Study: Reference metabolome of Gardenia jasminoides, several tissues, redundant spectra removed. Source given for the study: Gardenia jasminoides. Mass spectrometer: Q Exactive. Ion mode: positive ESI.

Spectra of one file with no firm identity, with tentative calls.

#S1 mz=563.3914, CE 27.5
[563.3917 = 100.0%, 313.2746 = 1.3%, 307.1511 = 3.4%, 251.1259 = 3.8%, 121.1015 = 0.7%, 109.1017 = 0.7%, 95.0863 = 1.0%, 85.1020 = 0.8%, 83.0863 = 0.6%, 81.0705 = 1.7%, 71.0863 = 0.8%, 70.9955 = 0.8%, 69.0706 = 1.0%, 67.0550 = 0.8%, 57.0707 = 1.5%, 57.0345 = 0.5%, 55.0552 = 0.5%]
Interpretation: Fragments with one fitting formula: 121.1015 C9H13+, 109.1017 C8H13+, 81.0705 C6H9+. No confident formula. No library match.

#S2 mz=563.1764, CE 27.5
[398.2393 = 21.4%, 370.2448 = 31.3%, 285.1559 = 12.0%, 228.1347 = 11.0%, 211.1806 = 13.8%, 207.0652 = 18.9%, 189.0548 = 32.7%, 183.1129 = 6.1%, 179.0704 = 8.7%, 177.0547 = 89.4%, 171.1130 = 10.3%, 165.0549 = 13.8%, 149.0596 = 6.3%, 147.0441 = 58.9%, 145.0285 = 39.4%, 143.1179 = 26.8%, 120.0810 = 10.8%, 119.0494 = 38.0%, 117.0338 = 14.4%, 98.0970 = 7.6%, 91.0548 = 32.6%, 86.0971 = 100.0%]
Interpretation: Fragments with one fitting formula: 171.1130 C8H15N2O2+, 143.1179 C7H15N2O+, 120.0810 C8H10N+, 98.0970 C6H12N+, 91.0548 C7H7+, 86.0971 C5H12N+. No confident formula. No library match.

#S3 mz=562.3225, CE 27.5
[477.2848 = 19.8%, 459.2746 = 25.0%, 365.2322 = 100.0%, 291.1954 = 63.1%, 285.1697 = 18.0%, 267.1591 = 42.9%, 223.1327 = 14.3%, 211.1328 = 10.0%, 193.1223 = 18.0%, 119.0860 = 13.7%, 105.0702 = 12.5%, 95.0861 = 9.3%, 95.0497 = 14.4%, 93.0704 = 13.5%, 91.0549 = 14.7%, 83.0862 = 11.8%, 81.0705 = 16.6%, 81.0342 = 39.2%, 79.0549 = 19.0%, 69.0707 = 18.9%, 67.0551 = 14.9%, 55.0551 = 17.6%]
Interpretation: C27H48NO11+; most likely C27H44O11 as [M+NH4]+. No structure assigned. Confidence 0.86.
Assigned peaks: 55.0551 C4H7+; 67.0551 C5H7+; 69.0707 C5H9+; 79.0549 C6H7+; 81.0342 C5H5O+; 81.0705 C6H9+; 83.0862 C6H11+; 91.0549 C7H7+; 93.0704 C7H9+; 95.0497 C6H7O+; 95.0861 C7H11+; 105.0702 C8H9+; 119.0860 C9H11+; 193.1223 C12H17O2+; 211.1328 C12H19O3+; 223.1327 C13H19O3+; 267.1591 C15H23O4+; 285.1697 C15H25O5+; 291.1954 C18H27O3+; 365.2322 C21H33O5+

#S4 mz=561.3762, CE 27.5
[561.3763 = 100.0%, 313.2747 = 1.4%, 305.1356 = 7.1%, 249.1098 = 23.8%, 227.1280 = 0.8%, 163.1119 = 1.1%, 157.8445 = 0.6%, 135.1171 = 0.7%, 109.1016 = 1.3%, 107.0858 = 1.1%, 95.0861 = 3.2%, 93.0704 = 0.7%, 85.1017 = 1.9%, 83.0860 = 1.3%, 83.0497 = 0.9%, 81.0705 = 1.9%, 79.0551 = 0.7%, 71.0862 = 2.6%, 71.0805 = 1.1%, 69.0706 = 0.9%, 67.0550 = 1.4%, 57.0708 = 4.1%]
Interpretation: Ion formula probably C31H54NaO7+. Confidence 0.69.
Assigned peaks: 57.0708 C4H9+; 67.0550 C5H7+; 71.0862 C5H11+; 81.0705 C6H9+; 83.0860 C6H11+; 85.1017 C6H13+; 95.0861 C7H11+; 107.0858 C8H11+; 109.1016 C8H13+; 163.1119 C11H15O+; 249.1098 C12H18NaO4+; 313.2747 C19H37O3+; 561.3763 C31H54NaO7+ (precursor)

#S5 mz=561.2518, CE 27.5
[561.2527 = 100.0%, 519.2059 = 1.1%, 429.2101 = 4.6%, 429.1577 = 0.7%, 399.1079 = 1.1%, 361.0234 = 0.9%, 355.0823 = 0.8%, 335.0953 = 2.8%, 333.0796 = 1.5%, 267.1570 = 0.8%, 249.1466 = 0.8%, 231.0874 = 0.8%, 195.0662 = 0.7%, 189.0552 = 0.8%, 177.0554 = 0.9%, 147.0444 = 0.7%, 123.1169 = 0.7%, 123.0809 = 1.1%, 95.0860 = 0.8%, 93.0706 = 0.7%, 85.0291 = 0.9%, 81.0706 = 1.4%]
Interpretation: Ion formula probably C24H42NaO13+. Confidence 0.86.
Assigned peaks: 81.0706 C6H9+; 85.0291 C4H5O2+; 93.0706 C7H9+; 95.0860 C7H11+; 123.0809 C8H11O+; 123.1169 C9H15+; 147.0444 C9H7O2+; 177.0554 C10H9O3+; 189.0552 C11H9O3+; 195.0662 C10H11O4+; 231.0874 C10H15O6+; 249.1466 C13H22NaO3+; 267.1570 C13H24NaO4+; 333.0796 C11H18NaO10+; 335.0953 C11H20NaO10+; 429.1577 C14H30NaO13+; 429.2101 C19H34NaO9+; 519.2059 C21H36NaO13+ (C3H6 lost); 561.2527 C24H42NaO13+ (precursor)

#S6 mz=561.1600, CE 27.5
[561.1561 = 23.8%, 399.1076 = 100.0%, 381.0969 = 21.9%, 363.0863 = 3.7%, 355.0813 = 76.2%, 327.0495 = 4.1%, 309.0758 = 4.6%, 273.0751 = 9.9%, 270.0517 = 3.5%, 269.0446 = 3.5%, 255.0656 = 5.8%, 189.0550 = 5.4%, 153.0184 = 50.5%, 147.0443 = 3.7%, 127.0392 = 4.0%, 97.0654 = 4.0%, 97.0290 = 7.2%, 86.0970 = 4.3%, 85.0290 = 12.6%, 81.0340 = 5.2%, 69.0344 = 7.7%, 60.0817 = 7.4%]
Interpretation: C27H29O13+; most likely C27H28O13 as [M+H]+. No structure assigned. Confidence 0.84.
Assigned peaks: 69.0344 C4H5O+; 81.0340 C5H5O+; 85.0290 C4H5O2+; 97.0290 C5H5O2+; 97.0654 C6H9O+; 127.0392 C6H7O3+; 153.0184 C7H5O4+; 189.0550 C11H9O3+; 255.0656 C15H11O4+; 309.0758 C18H13O5+; 355.0813 C19H15O7+; 381.0969 C21H17O7+; 399.1076 C21H19O8+; 561.1561 C27H29O13+ (precursor)

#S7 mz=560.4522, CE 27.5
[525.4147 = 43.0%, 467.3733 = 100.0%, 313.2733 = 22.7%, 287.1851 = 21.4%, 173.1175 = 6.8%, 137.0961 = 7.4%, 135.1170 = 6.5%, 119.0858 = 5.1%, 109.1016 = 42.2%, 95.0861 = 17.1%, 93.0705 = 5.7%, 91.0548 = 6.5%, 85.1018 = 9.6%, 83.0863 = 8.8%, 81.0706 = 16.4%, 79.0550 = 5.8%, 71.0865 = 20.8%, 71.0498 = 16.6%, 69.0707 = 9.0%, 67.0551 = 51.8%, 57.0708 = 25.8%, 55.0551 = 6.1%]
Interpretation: Ion formula probably C31H62NO7+.
Assigned peaks: 55.0551 C4H7+; 57.0708 C4H9+; 67.0551 C5H7+; 69.0707 C5H9+; 71.0498 C4H7O+; 71.0865 C5H11+; 79.0550 C6H7+; 81.0706 C6H9+; 83.0863 C6H11+; 85.1018 C6H13+; 91.0548 C7H7+; 93.0705 C7H9+; 95.0861 C7H11+; 109.1016 C8H13+; 119.0858 C9H11+; 135.1170 C10H15+; 137.0961 C9H13O+; 173.1175 C9H17O3+; 287.1851 C15H27O5+; 467.3733 C28H51O5+ (C3H11NO2 lost); 525.4147 C31H57O6+ (H2O + NH3 lost)

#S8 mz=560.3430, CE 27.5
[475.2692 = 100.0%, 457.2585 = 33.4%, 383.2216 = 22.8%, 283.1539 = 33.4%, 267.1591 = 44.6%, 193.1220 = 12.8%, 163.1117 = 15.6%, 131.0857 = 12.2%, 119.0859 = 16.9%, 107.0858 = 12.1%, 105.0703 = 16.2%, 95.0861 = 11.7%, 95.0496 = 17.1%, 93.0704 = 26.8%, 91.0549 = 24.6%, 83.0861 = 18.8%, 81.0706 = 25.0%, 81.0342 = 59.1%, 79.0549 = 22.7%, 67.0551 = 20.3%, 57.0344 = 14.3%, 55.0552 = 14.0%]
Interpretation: C28H50NO10+; most likely C28H46O10 as [M+NH4]+. No structure assigned. Confidence 0.87.
Assigned peaks: 55.0552 C4H7+; 57.0344 C3H5O+; 67.0551 C5H7+; 79.0549 C6H7+; 81.0342 C5H5O+; 81.0706 C6H9+; 83.0861 C6H11+; 91.0549 C7H7+; 93.0704 C7H9+; 95.0496 C6H7O+; 95.0861 C7H11+; 105.0703 C8H9+; 107.0858 C8H11+; 119.0859 C9H11+; 131.0857 C10H11+; 163.1117 C11H15O+; 193.1220 C12H17O2+; 267.1591 C15H23O4+; 283.1539 C15H23O5+; 457.2585 C27H37O6+; 475.2692 C27H39O7+ (CH11NO3 lost)

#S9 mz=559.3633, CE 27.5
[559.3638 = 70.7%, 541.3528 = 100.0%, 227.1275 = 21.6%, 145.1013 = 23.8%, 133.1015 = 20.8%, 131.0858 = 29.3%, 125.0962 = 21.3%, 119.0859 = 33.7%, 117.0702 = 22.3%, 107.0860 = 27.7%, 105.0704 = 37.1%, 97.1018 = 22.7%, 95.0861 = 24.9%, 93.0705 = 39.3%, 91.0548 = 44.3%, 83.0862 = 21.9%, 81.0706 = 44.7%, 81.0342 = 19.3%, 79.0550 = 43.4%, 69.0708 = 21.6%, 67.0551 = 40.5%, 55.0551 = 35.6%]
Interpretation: Ion formula probably C33H51O7+. Confidence 0.81.
Assigned peaks: 55.0551 C4H7+; 67.0551 C5H7+; 69.0708 C5H9+; 79.0550 C6H7+; 81.0342 C5H5O+; 81.0706 C6H9+; 83.0862 C6H11+; 91.0548 C7H7+; 93.0705 C7H9+; 95.0861 C7H11+; 97.1018 C7H13+; 105.0704 C8H9+; 107.0860 C8H11+; 117.0702 C9H9+; 119.0859 C9H11+; 125.0962 C8H13O+; 131.0858 C10H11+; 133.1015 C10H13+; 145.1013 C11H13+; 227.1275 C12H19O4+; 541.3528 C33H49O6+ (H2O lost); 559.3638 C33H51O7+ (precursor)

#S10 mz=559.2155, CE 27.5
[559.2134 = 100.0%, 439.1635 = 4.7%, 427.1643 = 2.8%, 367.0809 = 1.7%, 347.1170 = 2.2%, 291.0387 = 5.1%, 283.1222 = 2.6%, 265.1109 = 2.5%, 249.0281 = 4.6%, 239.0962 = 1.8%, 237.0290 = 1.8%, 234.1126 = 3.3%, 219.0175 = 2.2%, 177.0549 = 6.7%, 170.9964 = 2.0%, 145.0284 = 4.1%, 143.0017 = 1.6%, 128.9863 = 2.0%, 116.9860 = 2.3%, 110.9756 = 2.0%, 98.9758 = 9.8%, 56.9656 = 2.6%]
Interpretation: No confident formula. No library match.

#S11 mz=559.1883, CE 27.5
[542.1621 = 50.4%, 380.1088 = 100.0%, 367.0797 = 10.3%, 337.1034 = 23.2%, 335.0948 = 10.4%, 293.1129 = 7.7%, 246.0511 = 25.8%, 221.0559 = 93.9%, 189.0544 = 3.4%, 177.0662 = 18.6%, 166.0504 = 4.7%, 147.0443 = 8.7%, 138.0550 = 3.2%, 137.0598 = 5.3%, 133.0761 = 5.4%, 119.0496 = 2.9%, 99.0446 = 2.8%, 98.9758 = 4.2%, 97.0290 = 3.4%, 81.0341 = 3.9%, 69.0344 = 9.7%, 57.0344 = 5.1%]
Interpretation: Losses from the precursor: NH3 to 542.1621. Fragments with one fitting formula: 133.0761 C8H9N2+. No confident formula. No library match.

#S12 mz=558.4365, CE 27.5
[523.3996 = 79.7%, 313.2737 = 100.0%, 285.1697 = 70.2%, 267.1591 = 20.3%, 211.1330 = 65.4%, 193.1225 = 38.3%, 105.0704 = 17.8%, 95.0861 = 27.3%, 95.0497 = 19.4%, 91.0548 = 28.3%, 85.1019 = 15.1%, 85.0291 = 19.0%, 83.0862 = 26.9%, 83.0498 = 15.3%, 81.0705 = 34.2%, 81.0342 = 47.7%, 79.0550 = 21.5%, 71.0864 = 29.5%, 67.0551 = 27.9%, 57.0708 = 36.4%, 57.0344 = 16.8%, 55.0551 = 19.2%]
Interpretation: Ion formula probably C31H60NO7+.
Assigned peaks: 55.0551 C4H7+; 57.0344 C3H5O+; 57.0708 C4H9+; 67.0551 C5H7+; 71.0864 C5H11+; 79.0550 C6H7+; 81.0342 C5H5O+; 81.0705 C6H9+; 83.0498 C5H7O+; 83.0862 C6H11+; 85.0291 C4H5O2+; 85.1019 C6H13+; 91.0548 C7H7+; 95.0497 C6H7O+; 95.0861 C7H11+; 105.0704 C8H9+; 193.1225 C12H17O2+; 211.1330 C12H19O3+; 267.1591 C15H23O4+; 285.1697 C15H25O5+; 313.2737 C19H37O3+; 523.3996 C31H55O6+ (H2O + NH3 lost)

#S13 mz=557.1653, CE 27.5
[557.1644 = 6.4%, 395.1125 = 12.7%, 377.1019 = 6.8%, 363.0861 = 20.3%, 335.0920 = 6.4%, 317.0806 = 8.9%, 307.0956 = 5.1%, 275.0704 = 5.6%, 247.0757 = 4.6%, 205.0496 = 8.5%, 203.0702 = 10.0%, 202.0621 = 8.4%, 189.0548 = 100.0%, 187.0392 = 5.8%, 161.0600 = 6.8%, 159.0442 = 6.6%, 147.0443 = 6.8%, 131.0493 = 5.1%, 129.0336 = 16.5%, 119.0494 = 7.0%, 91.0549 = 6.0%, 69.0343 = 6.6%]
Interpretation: C28H29O12+; most likely C28H28O12 as [M+H]+. No structure assigned. Confidence 0.79.
Assigned peaks: 69.0343 C4H5O+; 91.0549 C7H7+; 119.0494 C8H7O+; 129.0336 C9H5O+; 131.0493 C9H7O+; 147.0443 C9H7O2+; 159.0442 C10H7O2+; 161.0600 C10H9O2+; 187.0392 C11H7O3+; 189.0548 C11H9O3+; 203.0702 C12H11O3+; 205.0496 C11H9O4+; 247.0757 C17H11O2+; 275.0704 C18H11O3+; 317.0806 C20H13O4+; 335.0920 C20H15O5+; 363.0861 C21H15O6+; 377.1019 C22H17O6+; 395.1125 C22H19O7+; 557.1644 C28H29O12+ (precursor)

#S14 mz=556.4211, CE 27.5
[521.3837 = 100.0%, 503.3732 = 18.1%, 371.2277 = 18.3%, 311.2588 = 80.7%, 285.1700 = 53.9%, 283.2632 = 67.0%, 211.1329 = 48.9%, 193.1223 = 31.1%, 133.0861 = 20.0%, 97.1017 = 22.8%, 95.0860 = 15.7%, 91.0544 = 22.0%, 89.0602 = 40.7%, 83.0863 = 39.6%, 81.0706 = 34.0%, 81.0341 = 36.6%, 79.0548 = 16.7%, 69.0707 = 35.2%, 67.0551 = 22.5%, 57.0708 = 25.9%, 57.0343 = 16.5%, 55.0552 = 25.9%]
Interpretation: Ion formula probably C31H58NO7+.
Assigned peaks: 55.0552 C4H7+; 57.0343 C3H5O+; 57.0708 C4H9+; 67.0551 C5H7+; 69.0707 C5H9+; 79.0548 C6H7+; 81.0341 C5H5O+; 81.0706 C6H9+; 83.0863 C6H11+; 91.0544 C7H7+; 95.0860 C7H11+; 97.1017 C7H13+; 193.1223 C12H17O2+; 211.1329 C12H19O3+; 283.2632 C18H35O2+; 285.1700 C15H25O5+; 311.2588 C19H35O3+; 503.3732 C31H51O5+ (2 H2O + NH3 lost); 521.3837 C31H53O6+ (H2O + NH3 lost)

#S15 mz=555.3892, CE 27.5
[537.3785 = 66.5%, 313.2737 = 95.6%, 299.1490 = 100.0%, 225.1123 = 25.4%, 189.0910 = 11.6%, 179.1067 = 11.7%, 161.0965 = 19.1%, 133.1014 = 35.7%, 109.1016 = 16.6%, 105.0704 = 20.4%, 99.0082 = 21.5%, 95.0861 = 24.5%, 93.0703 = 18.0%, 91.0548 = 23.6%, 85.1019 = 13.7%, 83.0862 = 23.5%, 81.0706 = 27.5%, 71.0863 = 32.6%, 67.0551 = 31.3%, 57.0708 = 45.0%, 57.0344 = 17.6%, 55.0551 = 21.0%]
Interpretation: Ion formula probably C31H55O8+.
Assigned peaks: 55.0551 C4H7+; 57.0344 C3H5O+; 57.0708 C4H9+; 67.0551 C5H7+; 71.0863 C5H11+; 81.0706 C6H9+; 83.0862 C6H11+; 85.1019 C6H13+; 91.0548 C7H7+; 93.0703 C7H9+; 95.0861 C7H11+; 99.0082 C4H3O3+; 105.0704 C8H9+; 109.1016 C8H13+; 133.1014 C10H13+; 161.0965 C11H13O+; 179.1067 C11H15O2+; 189.0910 C12H13O2+; 225.1123 C12H17O4+; 299.1490 C15H23O6+; 313.2737 C19H37O3+; 537.3785 C31H53O7+ (H2O lost)

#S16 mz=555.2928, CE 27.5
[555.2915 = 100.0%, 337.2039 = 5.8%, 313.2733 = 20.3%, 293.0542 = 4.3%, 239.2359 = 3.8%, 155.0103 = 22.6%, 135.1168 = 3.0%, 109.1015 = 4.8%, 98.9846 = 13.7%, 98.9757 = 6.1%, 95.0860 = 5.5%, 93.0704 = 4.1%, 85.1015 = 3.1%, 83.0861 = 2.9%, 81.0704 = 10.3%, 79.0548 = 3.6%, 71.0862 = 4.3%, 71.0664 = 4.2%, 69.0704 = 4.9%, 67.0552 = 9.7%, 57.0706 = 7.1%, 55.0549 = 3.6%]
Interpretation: Likely the lipid LPI 16:0 (C25H49O12P, [M+H-H2O]+). Confidence 0.75.
Assigned peaks: 55.0549 C4H7+; 57.0706 C4H9+; 67.0552 C5H7+; 69.0704 C5H9+; 71.0862 C5H11+; 79.0548 C6H7+; 81.0704 C6H9+; 83.0861 C6H11+; 85.1015 C6H13+; 93.0704 C7H9+; 95.0860 C7H11+; 98.9846 H4O4P+; 109.1015 C8H13+; 135.1168 C10H15+; 155.0103 C3H8O5P+; 555.2915 C25H48O11P+ (precursor)

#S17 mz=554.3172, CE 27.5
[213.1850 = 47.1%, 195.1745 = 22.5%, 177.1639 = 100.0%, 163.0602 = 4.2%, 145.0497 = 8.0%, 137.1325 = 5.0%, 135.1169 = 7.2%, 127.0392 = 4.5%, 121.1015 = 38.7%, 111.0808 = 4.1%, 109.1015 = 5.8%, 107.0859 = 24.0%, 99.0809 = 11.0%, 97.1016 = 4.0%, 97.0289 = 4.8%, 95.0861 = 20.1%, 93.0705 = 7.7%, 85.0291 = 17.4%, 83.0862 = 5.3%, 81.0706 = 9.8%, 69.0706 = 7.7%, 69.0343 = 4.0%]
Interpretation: Tentatively CC1=C(CCC(C)OC2OC(CO)C(O)C(O)C2O)C(C)(C)CC(OC2OC(CO)C(O)C(O)C2O)C1 or a related isomer (C25H44O12, [M+NH4]+). Confidence 0.51.
Assigned peaks: 69.0343 C4H5O+; 69.0706 C5H9+; 81.0706 C6H9+; 83.0862 C6H11+; 85.0291 C4H5O2+; 93.0705 C7H9+; 95.0861 C7H11+; 97.0289 C5H5O2+; 97.1016 C7H13+; 99.0809 C6H11O+; 107.0859 C8H11+; 109.1015 C8H13+; 111.0808 C7H11O+; 121.1015 C9H13+; 127.0392 C6H7O3+; 135.1169 C10H15+; 137.1325 C10H17+; 145.0497 C6H9O4+; 163.0602 C6H11O5+; 177.1639 C13H21+; 195.1745 C13H23O+; 213.1850 C13H25O2+

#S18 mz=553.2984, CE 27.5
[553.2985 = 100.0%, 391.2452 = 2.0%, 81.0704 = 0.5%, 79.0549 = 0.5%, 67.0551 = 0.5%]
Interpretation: Ion formula probably C27H46NaO10+. Confidence 0.62.
Assigned peaks: 67.0551 C5H7+; 79.0549 C6H7+; 81.0704 C6H9+; 391.2452 C21H36NaO5+; 553.2985 C27H46NaO10+ (precursor)

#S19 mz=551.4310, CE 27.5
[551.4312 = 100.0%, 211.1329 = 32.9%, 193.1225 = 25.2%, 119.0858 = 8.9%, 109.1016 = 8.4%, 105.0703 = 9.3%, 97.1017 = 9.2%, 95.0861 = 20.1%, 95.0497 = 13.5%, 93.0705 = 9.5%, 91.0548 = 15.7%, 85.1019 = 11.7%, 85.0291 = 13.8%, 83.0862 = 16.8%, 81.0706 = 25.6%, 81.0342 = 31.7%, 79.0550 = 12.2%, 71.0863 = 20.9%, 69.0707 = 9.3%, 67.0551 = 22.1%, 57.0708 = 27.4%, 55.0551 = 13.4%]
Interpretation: Ion formula probably C33H59O6+.
Assigned peaks: 55.0551 C4H7+; 57.0708 C4H9+; 67.0551 C5H7+; 69.0707 C5H9+; 71.0863 C5H11+; 79.0550 C6H7+; 81.0342 C5H5O+; 81.0706 C6H9+; 83.0862 C6H11+; 85.0291 C4H5O2+; 85.1019 C6H13+; 91.0548 C7H7+; 93.0705 C7H9+; 95.0497 C6H7O+; 95.0861 C7H11+; 97.1017 C7H13+; 105.0703 C8H9+; 109.1016 C8H13+; 119.0858 C9H11+; 193.1225 C12H17O2+; 211.1329 C12H19O3+; 551.4312 C33H59O6+ (precursor)

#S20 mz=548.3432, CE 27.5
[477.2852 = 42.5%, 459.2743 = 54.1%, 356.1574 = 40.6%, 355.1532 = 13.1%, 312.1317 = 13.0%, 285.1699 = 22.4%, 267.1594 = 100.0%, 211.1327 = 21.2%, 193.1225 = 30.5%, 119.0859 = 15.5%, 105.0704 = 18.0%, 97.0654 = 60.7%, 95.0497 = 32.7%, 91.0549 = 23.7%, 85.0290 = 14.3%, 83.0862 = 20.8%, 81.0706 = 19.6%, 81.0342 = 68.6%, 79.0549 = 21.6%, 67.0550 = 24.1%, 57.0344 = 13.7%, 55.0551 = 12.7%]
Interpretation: C27H50NO10+; most likely C27H46O10 as [M+NH4]+. No structure assigned. Confidence 0.88.
Assigned peaks: 55.0551 C4H7+; 57.0344 C3H5O+; 67.0550 C5H7+; 79.0549 C6H7+; 81.0342 C5H5O+; 81.0706 C6H9+; 83.0862 C6H11+; 85.0290 C4H5O2+; 91.0549 C7H7+; 95.0497 C6H7O+; 97.0654 C6H9O+; 105.0704 C8H9+; 119.0859 C9H11+; 193.1225 C12H17O2+; 211.1327 C12H19O3+; 267.1594 C15H23O4+; 285.1699 C15H25O5+; 459.2743 C27H39O6+ (H11NO4 lost); 477.2852 C27H41O7+ (H9NO3 lost)

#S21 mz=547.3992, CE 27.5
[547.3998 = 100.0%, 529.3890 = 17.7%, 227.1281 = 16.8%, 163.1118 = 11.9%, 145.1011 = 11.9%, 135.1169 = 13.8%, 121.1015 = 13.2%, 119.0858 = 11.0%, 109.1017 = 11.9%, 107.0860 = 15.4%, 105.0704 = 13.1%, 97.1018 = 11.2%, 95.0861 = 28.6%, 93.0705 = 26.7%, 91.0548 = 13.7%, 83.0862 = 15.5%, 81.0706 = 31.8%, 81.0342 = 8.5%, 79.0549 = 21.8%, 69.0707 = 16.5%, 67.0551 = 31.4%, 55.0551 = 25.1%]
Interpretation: Ion formula probably C33H55O6+. Confidence 0.85.
Assigned peaks: 55.0551 C4H7+; 67.0551 C5H7+; 69.0707 C5H9+; 79.0549 C6H7+; 81.0342 C5H5O+; 81.0706 C6H9+; 83.0862 C6H11+; 91.0548 C7H7+; 93.0705 C7H9+; 95.0861 C7H11+; 97.1018 C7H13+; 105.0704 C8H9+; 107.0860 C8H11+; 109.1017 C8H13+; 119.0858 C9H11+; 121.1015 C9H13+; 135.1169 C10H15+; 145.1011 C11H13+; 163.1118 C11H15O+; 227.1281 C12H19O4+; 529.3890 C33H53O5+ (H2O lost); 547.3998 C33H55O6+ (precursor)

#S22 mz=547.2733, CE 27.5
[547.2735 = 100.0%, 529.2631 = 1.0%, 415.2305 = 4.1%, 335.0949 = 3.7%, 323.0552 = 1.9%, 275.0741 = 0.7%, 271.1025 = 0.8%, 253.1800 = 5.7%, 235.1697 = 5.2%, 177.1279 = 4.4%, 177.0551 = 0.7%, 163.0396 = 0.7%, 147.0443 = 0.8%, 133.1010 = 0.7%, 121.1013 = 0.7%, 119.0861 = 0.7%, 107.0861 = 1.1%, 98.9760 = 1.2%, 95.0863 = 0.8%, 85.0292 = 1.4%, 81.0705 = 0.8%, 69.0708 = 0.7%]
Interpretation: Losses from the precursor: H2O to 529.2631. Fragments with one fitting formula: 133.1010 C10H13+, 121.1013 C9H13+, 119.0861 C9H11+, 107.0861 C8H11+, 81.0705 C6H9+. Tentative formulas, best first: C24H44NaO12+ (82% of fragment height); C30H43O7S+ (78% of fragment height). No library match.
